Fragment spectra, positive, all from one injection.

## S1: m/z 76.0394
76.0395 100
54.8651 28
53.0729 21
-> The ion is C2H6NO2+. A better scan would help confirm this. tR 900 s. CE 30.

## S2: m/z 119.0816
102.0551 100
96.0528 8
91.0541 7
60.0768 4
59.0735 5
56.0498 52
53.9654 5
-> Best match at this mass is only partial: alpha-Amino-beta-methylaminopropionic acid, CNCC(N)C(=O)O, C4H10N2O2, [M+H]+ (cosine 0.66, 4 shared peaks). Ranked ion formulas (unconfirmed): C4H11N2O2+ (59% of fragment height). The first would be C4H10N2O2 as [M+H]+. Under C4H11N2O2+: assigned ions: 102.0551 C4H8NO2+, 56.0498 C3H6N+. Precursor loses NH3 to 102.0551. tR 579 s. CE 30.

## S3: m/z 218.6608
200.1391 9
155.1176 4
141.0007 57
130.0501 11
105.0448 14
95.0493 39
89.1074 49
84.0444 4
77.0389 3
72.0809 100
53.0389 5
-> No confident match or formula. tR 566 s. CE 30.

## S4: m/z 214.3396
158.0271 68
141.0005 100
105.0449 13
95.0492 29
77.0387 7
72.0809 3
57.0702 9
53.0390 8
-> No confident match or formula. tR 564 s. CE 30.

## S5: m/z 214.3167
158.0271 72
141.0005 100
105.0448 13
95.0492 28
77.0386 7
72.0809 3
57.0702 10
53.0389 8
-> Unknown. tR 565 s. CE 30.

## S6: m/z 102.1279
102.1278 100 precursor
85.0283 3
74.0965 19 C4H12N+ (C2H4 lost)
74.0602 2
74.0237 3
73.0568 1
72.0809 2 C4H10N+ (C2H6 lost)
68.9754 1
66.0289 1
60.0448 2
58.0654 12 C3H8N+ (C3H8 lost)
56.0498 19
-> C6H16N+; most likely C6H15N as [M+H]+. No structure assigned. The spectrum may be mixed. tR 900 s. CE 30.
Structure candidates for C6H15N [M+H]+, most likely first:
- 40% Triethylamine, CCN(CC)CC
- 60% none of these

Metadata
Sample origin: Arabidopsis thaliana
Mass spectrometer: Thermo Q Exactive HF hybrid Orbitrap
Sample: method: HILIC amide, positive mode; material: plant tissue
Project: Arabidopsis Nit1 knockout metabolomics
